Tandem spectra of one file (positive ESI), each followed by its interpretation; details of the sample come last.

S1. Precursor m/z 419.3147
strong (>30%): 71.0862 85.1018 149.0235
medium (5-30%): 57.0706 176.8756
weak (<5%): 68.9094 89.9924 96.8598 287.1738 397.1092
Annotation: Likely formula C26H42O4 ([M+H]+, ion C26H43O4+). Class: Benzene and substituted derivatives. (p = 0.97). Retention time: 17.9 min. CE 35.
Peak assignments: 57.0706 C4H9+; 71.0862 C5H11+; 85.1018 C6H13+; 149.0235 C8H5O3+
Ranked candidates for C26H42O4 [M+H]+: 0.30 Diisononyl phthalate, CC(C)CCCCCCOC(=O)c1ccccc1C(=O)OCCCCCCC(C)C; 0.05 Bis(3,5,5-trimethylhexyl) phthalate, CC(CCOC(=O)c1ccccc1C(=O)OCCC(C)CC(C)(C)C)CC(C)(C)C; 0.03 bis(2,4-dimethylheptyl) benzene-1,2-dicarboxylate, CCCC(C)CC(C)COC(=O)c1ccccc1C(=O)OCC(C)CC(C)CCC; 0.62 something else

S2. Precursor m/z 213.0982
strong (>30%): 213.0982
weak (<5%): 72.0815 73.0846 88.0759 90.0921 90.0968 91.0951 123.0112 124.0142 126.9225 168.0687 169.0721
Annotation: Ion formula C7H18NO4S+; adduct and structure open. What was isolated is the M+1 isotope of that ion. Retention time: 17.9 min. CE 35.

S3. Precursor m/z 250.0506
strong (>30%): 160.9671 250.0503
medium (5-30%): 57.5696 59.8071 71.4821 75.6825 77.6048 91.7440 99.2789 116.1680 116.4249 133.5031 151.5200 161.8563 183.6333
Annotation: Ion formula C7H17KNO4S+; adduct and structure open. Another ion of the same compound would help confirm this. (p = 0.95). Retention time: 17.9 min. CE 35.
Peak assignments: 160.9671 C3H6KO3S+; 250.0503 precursor

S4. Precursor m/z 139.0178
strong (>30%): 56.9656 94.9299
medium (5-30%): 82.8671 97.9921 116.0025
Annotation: Reads as inorganic or metal-containing ion. (p = 0.80). Retention time: 17.9 min. CE 35.

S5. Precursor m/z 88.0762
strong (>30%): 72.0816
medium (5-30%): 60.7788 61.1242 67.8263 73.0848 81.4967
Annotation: Ion formula C4H10NO+; adduct and structure open. Some main peaks are unassigned, so the spectrum may be mixed. Retention time: 18.0 min. CE 35.

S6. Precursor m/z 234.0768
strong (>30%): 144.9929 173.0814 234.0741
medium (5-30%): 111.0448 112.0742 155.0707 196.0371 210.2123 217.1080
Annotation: [M+Na]+ of C7H17NO4S; best candidate, uncertain: C[N+](C)(CCO)CCCS(=O)(=O)[O-]. Class: Organic sulfonic acids and derivatives. (p = 0.59). Retention time: 18.0 min. CE 35.
Peak assignments: 111.0448 C6H7O2+; 112.0742 C4H11NNaO+; 144.9929 C3H6NaO3S+
Ranked candidates for C7H17NO4S [M+Na]+: 0.59 C[N+](C)(CCO)CCCS(=O)(=O)[O-]; 0.41 something else

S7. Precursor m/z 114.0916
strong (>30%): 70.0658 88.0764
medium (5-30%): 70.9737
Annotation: Likely formula C6H11NO ([M+H]+, ion C6H12NO+). (p = 0.76). Retention time: 18.1 min. CE 35.
Peak assignments: 70.0658 C4H8N+; 88.0764 C4H10NO+
Ranked candidates for C6H11NO [M+H]+: 0.14 2,4,5-trimethyl-2,5-dihydro-1,3-oxazole, CC1=NC(C)OC1C; 0.86 something else

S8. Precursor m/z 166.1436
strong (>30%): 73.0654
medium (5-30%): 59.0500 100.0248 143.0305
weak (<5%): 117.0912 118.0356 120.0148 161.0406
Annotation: Likely formula C7H16O3 ([M+NH4]+, ion C7H20NO3+). Class: Organooxygen compounds. (p = 0.82). Retention time: 18.1 min. CE 35.
Peak assignments: 59.0500 C3H7O+; 73.0654 C4H9O+; 117.0912 C6H13O2+
Ranked candidates for C7H16O3 [M+NH4]+: 0.20 1-(1-methoxypropan-2-yloxy)propan-2-ol, COCC(C)OCC(C)O; 0.80 something else

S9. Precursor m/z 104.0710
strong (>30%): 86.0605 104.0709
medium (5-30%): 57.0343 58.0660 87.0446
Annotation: [M+H]+ of C4H9NO2; best candidate, uncertain: 3-aminoisobutanoic acid, CC(CN)C(=O)O. (p = 0.62). Retention time: 18.2 min. CE 35.
Peak assignments: 57.0343 C3H5O+; 58.0660 C3H8N+; 86.0605 C4H8NO+; 87.0446 C4H7O2+; 104.0709 precursor
Ranked candidates for C4H9NO2 [M+H]+: 0.62 3-aminoisobutanoic acid, CC(CN)C(=O)O; 0.38 something else

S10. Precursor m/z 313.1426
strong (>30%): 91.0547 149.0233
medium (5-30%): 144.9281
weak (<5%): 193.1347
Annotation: Likely Benzyl butyl phthalate, CCCCOC(=O)c1ccccc1C(=O)OCc1ccccc1 or a close isomer (C19H20O4, [M+H]+). Class: Benzene and substituted derivatives. (p = 0.86). Retention time: 18.2 min. CE 35.
Peak assignments: 91.0547 C7H7+; 149.0233 C8H5O3+
Ranked candidates for C19H20O4 [M+H]+: 0.86 Benzyl butyl phthalate, CCCCOC(=O)c1ccccc1C(=O)OCc1ccccc1; 0.14 something else

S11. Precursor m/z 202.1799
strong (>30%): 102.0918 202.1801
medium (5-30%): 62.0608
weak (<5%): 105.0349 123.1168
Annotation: [M+H]+ of C11H23NO2, probably 4-Hydroxy-1-(2-hydroxyethyl)-2,2,6,6-tetramethylpiperidine, CC1(C)CC(O)CC(C)(C)N1CCO. (p = 0.78). Retention time: 18.2 min. CE 35.
Peak assignments: 62.0608 C2H8NO+; 102.0918 C5H12NO+; 123.1168 C9H15+; 202.1801 precursor
Ranked candidates for C11H23NO2 [M+H]+: 0.78 4-Hydroxy-1-(2-hydroxyethyl)-2,2,6,6-tetramethylpiperidine, CC1(C)CC(O)CC(C)(C)N1CCO; 0.04 1-(2-hydroxyethyl)-2,2,5,6-tetramethylpiperidin-4-ol, CC1C(O)CC(C)(C)N(CCO)C1C; 0.04 1-(2-hydroxyethyl)-2,2,5,5-tetramethylpiperidin-4-ol, CC1(C)CN(CCO)C(C)(C)CC1O; 0.14 something else

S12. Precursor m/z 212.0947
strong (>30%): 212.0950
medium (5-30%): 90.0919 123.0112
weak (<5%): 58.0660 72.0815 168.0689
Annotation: Ion formula C7H18NO4S+; adduct and structure open. Class: Organic sulfonic acids and derivatives. (p = 1.00). Retention time: 18.3 min. CE 35.
Peak assignments: 58.0660 C3H8N+; 72.0815 C4H10N+; 90.0919 C4H12NO+; 123.0112 C3H7O3S+; 168.0689 C5H14NO3S+; 212.0950 precursor
Ranked candidates for C7H17NO4S [M+H]+: 0.30 C[N+](C)(CCO)CCCS(=O)(=O)[O-]; 0.70 something else

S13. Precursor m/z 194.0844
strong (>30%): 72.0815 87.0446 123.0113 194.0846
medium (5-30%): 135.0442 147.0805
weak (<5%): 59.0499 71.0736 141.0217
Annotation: Likely formula C7H17NO4S ([M+H-H2O]+, ion C7H16NO3S+). A better scan would help confirm this. (p = 0.71). Retention time: 18.3 min. CE 35.
Peak assignments: 59.0499 C3H7O+; 72.0815 C4H10N+; 87.0446 C4H7O2+; 123.0113 C3H7O3S+; 194.0846 precursor
Ranked candidates for C7H17NO4S [M+H-H2O]+: 0.32 3-[2-hydroxypropyl(methyl)amino]propane-1-sulfonic acid, CC(O)CN(C)CCCS(=O)(=O)O; 0.68 something else

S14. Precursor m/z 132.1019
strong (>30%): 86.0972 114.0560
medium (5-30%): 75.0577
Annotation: Likely formula C6H13NO2 ([M+H]+, ion C6H14NO2+). (p = 0.82) The spectrum may be mixed. Retention time: 18.3 min. CE 35.
Peak assignments: 86.0972 C5H12N+
Ranked candidates for C6H13NO2 [M+H]+: 0.27 Isoleucine, CCC(C)C(N)C(=O)O; 0.06 Leucine, CC(C)CC(N)C(=O)O; 0.67 something else

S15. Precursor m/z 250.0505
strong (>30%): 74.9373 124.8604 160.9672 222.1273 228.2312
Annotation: Ion formula C7H17KNO4S+; adduct and structure open. Another ion of the same compound would help confirm this. Some main peaks are unassigned, so the spectrum may be mixed. Retention time: 18.4 min. CE 35.

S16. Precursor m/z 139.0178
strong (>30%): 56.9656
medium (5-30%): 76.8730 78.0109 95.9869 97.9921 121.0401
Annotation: Probably not a sample metabolite as such: calcium adduct ion, CaC4H7N2O+. A better scan would help confirm this. (p = 0.90). Retention time: 18.4 min. CE 35.

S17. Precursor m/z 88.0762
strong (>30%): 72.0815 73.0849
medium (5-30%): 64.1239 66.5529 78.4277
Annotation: Ion formula C4H10NO+; adduct and structure open. A better scan would help confirm this. Some main peaks are unassigned, so the spectrum may be mixed. Retention time: 18.4 min. CE 35.

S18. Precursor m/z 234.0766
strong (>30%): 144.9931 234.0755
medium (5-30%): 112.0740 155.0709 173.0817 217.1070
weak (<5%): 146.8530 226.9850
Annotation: [M+Na]+ of C7H17NO4S; best candidate, uncertain: C[N+](C)(CCO)CCCS(=O)(=O)[O-]. Class: Organic sulfonic acids and derivatives. (p = 0.59). Retention time: 18.4 min. CE 35.
Peak assignments: 112.0740 C4H11NNaO+; 144.9931 C3H6NaO3S+; 234.0755 precursor
Ranked candidates for C7H17NO4S [M+Na]+: 0.59 C[N+](C)(CCO)CCCS(=O)(=O)[O-]; 0.41 something else

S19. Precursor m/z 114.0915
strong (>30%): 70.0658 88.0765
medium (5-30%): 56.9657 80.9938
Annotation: Ion formula C6H12NO+; adduct and structure open. (p = 0.98). Retention time: 18.5 min. CE 35.
Peak assignments: 70.0658 C4H8N+; 88.0765 C4H10NO+
Ranked candidates for C6H13NO2 [M+H-H2O]+: 0.30 4-(2-Hydroxyethyl)morpholine, OCCN1CCOCC1; 0.70 something else

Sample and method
Source: Mus musculus
Mass spectrometer: Thermo Q Exactive Orbitrap
Preparation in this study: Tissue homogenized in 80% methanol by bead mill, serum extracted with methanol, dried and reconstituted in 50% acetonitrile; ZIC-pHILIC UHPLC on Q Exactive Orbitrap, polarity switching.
Health: diabetic pregnancy (hyperglycemic)
Material: fetal brain
Genotype: Akita diabetic dam
Treatment: 13C-glucose infusion of dam for 3 hours
Time: embryonic day 18
Title: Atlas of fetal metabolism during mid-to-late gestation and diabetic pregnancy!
